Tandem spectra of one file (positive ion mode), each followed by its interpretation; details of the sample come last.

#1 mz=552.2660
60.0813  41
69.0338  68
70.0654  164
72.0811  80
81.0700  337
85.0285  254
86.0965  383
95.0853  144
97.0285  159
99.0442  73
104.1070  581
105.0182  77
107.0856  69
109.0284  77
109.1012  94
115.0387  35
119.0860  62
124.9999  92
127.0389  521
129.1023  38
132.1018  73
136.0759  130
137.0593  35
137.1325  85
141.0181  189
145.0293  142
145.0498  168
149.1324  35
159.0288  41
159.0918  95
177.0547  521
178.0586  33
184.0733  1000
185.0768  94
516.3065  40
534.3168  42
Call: Small ions: 159.0918 C10H11N2+, 137.1325 C10H17+, 136.0759 C8H10NO+, 119.0860 C9H11+, 109.1012 C8H13+, 107.0856 C8H11+, 105.0182 C3H5O4+, 104.1070 C5H14NO+, 95.0853 C7H11+, 86.0965 C5H12N+, 85.0285 C4H5O2+, 81.0700 C6H9+, 72.0811 C4H10N+, 70.0654 C4H8N+, 69.0338 C4H5O+. Possible markers: 104.1070 (choline), 85.0285 (the acylcarnitine marker), 70.0654 (proline immonium). Eluted at 3.5 min.

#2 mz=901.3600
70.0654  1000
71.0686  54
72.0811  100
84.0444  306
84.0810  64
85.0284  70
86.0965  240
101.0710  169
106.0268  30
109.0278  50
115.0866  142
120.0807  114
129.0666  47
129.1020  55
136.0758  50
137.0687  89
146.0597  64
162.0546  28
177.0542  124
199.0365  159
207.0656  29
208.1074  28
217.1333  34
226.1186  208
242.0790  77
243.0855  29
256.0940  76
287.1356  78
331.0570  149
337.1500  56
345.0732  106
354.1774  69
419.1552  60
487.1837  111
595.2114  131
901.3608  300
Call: Small ions: 120.0807 C8H10N+, 115.0866 C5H11N2O+, 101.0710 C4H9N2O+, 86.0965 C5H12N+, 85.0284 C4H5O2+, 84.0810 C5H10N+, 84.0444 C4H6NO+, 72.0811 C4H10N+, 70.0654 C4H8N+. Possible markers: 86.0965 (leucine or isoleucine immonium), 84.0444 (glutamate or glutamine fragment), 70.0654 (proline immonium). Eluted at 3.5 min.

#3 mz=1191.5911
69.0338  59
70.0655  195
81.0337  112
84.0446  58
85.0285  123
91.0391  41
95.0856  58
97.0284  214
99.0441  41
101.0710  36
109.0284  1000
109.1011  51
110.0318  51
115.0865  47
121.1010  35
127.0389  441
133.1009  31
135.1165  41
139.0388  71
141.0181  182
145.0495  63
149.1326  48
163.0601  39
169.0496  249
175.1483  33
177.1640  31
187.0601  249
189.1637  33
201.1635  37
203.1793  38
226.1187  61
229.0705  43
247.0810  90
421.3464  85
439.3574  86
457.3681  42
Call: Small ions: 109.1011 C8H13+, 95.0856 C7H11+, 85.0285 C4H5O2+, 84.0446 C4H6NO+, 70.0655 C4H8N+, 69.0338 C4H5O+. Possible markers: 70.0655 (proline immonium). Eluted at 3.5 min.

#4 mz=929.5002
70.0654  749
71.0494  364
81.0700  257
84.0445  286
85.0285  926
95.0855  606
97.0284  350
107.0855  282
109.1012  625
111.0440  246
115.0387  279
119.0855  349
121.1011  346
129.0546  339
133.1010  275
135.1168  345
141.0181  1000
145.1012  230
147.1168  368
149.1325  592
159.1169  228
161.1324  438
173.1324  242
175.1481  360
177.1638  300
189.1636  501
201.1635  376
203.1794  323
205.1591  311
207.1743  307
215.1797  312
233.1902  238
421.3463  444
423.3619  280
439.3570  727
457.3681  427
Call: Small ions: 173.1324 C13H17+, 161.1324 C12H17+, 159.1169 C12H15+, 149.1325 C11H17+, 147.1168 C11H15+, 145.1012 C11H13+, 135.1168 C10H15+, 133.1010 C10H13+, 121.1011 C9H13+, 119.0855 C9H11+, 115.0387 C5H7O3+, 109.1012 C8H13+, 107.0855 C8H11+, 95.0855 C7H11+, 85.0285 C4H5O2+, 84.0445 C4H6NO+, 81.0700 C6H9+, 71.0494 C4H7O+, 70.0654 C4H8N+. Possible markers: 84.0445 (glutamate or glutamine fragment), 70.0654 (proline immonium). Eluted at 3.6 min.

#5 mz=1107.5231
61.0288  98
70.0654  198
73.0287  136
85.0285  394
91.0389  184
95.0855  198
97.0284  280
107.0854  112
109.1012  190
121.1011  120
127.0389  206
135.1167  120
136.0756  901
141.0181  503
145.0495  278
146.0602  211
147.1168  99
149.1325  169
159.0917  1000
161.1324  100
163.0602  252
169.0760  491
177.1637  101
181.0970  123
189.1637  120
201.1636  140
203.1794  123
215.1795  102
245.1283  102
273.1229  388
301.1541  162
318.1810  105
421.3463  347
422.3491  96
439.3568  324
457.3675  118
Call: Small ions: 161.1324 C12H17+, 159.0917 C10H11N2+, 149.1325 C11H17+, 147.1168 C11H15+, 135.1167 C10H15+, 121.1011 C9H13+, 109.1012 C8H13+, 107.0854 C8H11+, 95.0855 C7H11+, 91.0389 C3H7O3+, 85.0285 C4H5O2+, 73.0287 C3H5O2+, 70.0654 C4H8N+, 61.0288 C2H5O2+. Possible markers: 159.0917 (tryptophan immonium), 70.0654 (proline immonium). Eluted at 3.6 min.

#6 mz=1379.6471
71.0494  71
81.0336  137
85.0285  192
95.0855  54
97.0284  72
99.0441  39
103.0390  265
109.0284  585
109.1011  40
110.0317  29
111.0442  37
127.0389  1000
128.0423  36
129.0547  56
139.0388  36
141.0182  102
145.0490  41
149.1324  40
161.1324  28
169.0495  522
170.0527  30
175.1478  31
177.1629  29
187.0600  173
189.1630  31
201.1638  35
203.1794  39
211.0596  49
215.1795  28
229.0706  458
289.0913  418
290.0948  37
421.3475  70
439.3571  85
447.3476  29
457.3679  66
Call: Small ions: 103.0390 C4H7O3+, 95.0855 C7H11+, 85.0285 C4H5O2+, 71.0494 C4H7O+. Eluted at 3.6 min.

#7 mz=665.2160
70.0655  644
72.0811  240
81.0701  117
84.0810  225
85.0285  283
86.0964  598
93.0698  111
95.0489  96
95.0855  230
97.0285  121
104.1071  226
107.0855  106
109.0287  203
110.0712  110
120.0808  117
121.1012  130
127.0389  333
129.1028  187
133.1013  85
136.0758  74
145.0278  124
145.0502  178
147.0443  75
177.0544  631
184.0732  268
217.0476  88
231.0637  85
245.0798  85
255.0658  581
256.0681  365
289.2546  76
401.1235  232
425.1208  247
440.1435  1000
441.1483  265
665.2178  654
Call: Small ions: 133.1013 C10H13+, 129.1028 C6H13N2O+, 121.1012 C9H13+, 120.0808 C8H10N+, 109.0287 C6H5O2+, 107.0855 C8H11+, 104.1071 C5H14NO+, 95.0855 C7H11+, 93.0698 C7H9+, 86.0964 C5H12N+, 85.0285 C4H5O2+, 84.0810 C5H10N+, 81.0701 C6H9+, 72.0811 C4H10N+, 70.0655 C4H8N+. Possible markers: 104.1071 (choline), 84.0810 (lysine or pipecolate immonium), 70.0655 (proline immonium). Eluted at 3.6 min.

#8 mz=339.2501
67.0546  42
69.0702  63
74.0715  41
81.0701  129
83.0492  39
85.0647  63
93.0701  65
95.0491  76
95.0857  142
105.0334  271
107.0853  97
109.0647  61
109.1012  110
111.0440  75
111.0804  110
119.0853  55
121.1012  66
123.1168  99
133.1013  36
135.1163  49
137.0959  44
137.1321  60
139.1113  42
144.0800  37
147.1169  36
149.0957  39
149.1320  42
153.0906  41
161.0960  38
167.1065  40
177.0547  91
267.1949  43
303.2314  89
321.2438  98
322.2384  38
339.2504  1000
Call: Small ions: 144.0800 C10H10N+, 137.1321 C10H17+, 135.1163 C10H15+, 133.1013 C10H13+, 123.1168 C9H15+, 121.1012 C9H13+, 119.0853 C9H11+, 109.1012 C8H13+, 107.0853 C8H11+, 95.0857 C7H11+, 93.0701 C7H9+, 81.0701 C6H9+, 74.0715 C2H8N3+, 69.0702 C5H9+, 67.0546 C5H7+. Eluted at 3.6 min.

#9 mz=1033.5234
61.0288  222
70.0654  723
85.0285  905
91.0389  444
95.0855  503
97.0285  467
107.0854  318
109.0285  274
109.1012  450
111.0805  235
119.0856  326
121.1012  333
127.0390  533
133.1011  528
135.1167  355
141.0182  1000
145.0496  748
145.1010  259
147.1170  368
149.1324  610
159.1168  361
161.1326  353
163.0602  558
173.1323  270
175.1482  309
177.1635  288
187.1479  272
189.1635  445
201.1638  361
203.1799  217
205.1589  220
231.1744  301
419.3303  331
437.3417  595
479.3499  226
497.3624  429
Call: Small ions: 173.1323 C13H17+, 161.1326 C12H17+, 159.1168 C12H15+, 149.1324 C11H17+, 147.1170 C11H15+, 145.1010 C11H13+, 135.1167 C10H15+, 133.1011 C10H13+, 121.1012 C9H13+, 119.0856 C9H11+, 109.1012 C8H13+, 107.0854 C8H11+, 95.0855 C7H11+, 91.0389 C3H7O3+, 85.0285 C4H5O2+, 70.0654 C4H8N+, 61.0288 C2H5O2+. Possible markers: 70.0654 (proline immonium). Eluted at 3.7 min.

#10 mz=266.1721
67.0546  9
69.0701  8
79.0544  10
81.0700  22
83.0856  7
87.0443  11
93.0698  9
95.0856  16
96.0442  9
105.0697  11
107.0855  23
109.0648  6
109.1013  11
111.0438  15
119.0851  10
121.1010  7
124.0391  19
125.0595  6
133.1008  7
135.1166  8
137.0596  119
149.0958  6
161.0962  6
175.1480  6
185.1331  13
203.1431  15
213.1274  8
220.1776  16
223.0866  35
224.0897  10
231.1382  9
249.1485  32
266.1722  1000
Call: Small ions: 109.1013 C8H13+, 95.0856 C7H11+, 87.0443 C4H7O2+, 83.0856 C6H11+, 81.0700 C6H9+, 69.0701 C5H9+, 67.0546 C5H7+. Tentative formulas, best first: C10H24N3O5+, score 0.27. Eluted at 3.7 min.

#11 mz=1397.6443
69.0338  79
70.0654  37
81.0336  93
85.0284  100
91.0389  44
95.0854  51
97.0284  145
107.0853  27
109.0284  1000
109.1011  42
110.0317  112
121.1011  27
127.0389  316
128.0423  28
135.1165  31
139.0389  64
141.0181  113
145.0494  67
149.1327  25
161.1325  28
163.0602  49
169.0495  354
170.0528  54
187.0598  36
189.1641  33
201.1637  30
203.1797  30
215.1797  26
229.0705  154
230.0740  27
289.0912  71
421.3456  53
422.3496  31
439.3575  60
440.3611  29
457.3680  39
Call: Small ions: 95.0854 C7H11+, 85.0284 C4H5O2+, 69.0338 C4H5O+. Eluted at 3.7 min.

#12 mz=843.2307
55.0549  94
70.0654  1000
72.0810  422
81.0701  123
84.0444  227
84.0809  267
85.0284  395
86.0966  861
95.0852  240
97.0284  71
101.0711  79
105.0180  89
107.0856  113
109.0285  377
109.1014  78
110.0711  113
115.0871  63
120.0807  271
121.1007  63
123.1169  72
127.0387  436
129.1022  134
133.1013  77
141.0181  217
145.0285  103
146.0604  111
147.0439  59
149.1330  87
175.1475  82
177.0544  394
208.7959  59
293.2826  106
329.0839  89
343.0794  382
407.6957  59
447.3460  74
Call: Small ions: 149.1330 C11H17+, 133.1013 C10H13+, 123.1169 C9H15+, 121.1007 C9H13+, 120.0807 C8H10N+, 115.0871 C5H11N2O+, 109.1014 C8H13+, 107.0856 C8H11+, 105.0180 C3H5O4+, 101.0711 C4H9N2O+, 95.0852 C7H11+, 86.0966 C5H12N+, 85.0284 C4H5O2+, 84.0809 C5H10N+, 84.0444 C4H6NO+, 81.0701 C6H9+, 72.0810 C4H10N+, 70.0654 C4H8N+, 55.0549 C4H7+. Possible markers: 120.0807 (phenylalanine immonium), 86.0966 (leucine or isoleucine immonium), 84.0809 (lysine or pipecolate immonium). Eluted at 3.7 min.

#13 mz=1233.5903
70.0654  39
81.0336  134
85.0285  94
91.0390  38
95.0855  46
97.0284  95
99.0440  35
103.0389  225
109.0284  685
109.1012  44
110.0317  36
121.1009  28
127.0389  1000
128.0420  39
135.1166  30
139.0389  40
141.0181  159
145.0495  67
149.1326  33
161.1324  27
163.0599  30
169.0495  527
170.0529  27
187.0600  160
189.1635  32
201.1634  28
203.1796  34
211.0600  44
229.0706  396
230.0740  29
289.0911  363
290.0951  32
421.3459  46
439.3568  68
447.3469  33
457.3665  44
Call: Ion formula probably C59H93O27+. (p = 0.80). Eluted at 3.8 min.
Peak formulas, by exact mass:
- 81.0336: C5H5O+
- 85.0285: C4H5O2+
- 95.0855: C7H11+
- 97.0284: C5H5O2+
- 103.0389: C4H7O3+
- 109.0284: C6H5O2+
- 109.1012: C8H13+
- 127.0389: C6H7O3+
- 139.0389: C7H7O3+
- 141.0181: C6H5O4+
- 145.0495: C6H9O4+
- 169.0495: C8H9O4+
- 187.0600: C8H11O5+
- 211.0600: C10H11O5+
- 229.0706: C10H13O6+
- 289.0911: C12H17O8+
- 421.3459: C30H45O+
- 439.3568: C30H47O2+
- 457.3665: C30H49O3+

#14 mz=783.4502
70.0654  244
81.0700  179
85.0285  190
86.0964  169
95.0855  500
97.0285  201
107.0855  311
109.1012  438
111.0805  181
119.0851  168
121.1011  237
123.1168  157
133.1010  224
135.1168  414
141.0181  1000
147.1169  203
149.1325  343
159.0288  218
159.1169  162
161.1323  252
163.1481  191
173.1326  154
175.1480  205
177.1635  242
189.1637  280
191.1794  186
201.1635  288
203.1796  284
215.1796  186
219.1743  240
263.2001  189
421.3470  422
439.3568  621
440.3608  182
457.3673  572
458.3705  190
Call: Small ions: 173.1326 C13H17+, 163.1481 C12H19+, 161.1323 C12H17+, 159.1169 C12H15+, 149.1325 C11H17+, 147.1169 C11H15+, 135.1168 C10H15+, 133.1010 C10H13+, 123.1168 C9H15+, 121.1011 C9H13+, 119.0851 C9H11+, 109.1012 C8H13+, 107.0855 C8H11+, 95.0855 C7H11+, 86.0964 C5H12N+, 85.0285 C4H5O2+, 81.0700 C6H9+, 70.0654 C4H8N+. Possible markers: 86.0964 (leucine or isoleucine immonium), 70.0654 (proline immonium). Eluted at 3.8 min.

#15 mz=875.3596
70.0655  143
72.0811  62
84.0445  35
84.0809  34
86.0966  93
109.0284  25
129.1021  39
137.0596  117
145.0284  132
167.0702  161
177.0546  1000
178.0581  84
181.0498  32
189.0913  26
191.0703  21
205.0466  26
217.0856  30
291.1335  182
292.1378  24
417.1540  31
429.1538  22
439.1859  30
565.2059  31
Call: Small ions: 86.0966 C5H12N+, 72.0811 C4H10N+, 70.0655 C4H8N+. Eluted at 3.8 min.

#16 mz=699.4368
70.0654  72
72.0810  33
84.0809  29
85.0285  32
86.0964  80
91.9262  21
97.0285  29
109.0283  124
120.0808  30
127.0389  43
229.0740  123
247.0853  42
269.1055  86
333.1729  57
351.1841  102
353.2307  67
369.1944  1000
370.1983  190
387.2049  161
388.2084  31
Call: Small ions: 86.0964 C5H12N+, 70.0654 C4H8N+. Eluted at 3.8 min.

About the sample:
Species: Mus musculus
Instrument: Q Exactive
Study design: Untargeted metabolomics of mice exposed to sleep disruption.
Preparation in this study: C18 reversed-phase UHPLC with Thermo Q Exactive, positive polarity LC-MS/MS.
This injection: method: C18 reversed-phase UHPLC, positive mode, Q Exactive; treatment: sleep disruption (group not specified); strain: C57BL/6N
Project: ONR MouseStudy
